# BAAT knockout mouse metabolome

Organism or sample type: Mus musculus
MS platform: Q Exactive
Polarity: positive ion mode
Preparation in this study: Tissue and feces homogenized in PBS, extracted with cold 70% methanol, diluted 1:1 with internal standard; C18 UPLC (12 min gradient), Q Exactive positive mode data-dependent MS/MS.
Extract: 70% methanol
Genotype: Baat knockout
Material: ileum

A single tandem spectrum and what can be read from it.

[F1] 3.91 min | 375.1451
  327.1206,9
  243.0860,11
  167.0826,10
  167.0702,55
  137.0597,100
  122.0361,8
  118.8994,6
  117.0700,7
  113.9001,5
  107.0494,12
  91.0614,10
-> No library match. No confident formula. Small ions: 137.0597 C8H9O2+, 117.0700 C9H9+, 107.0494 C7H7O+.
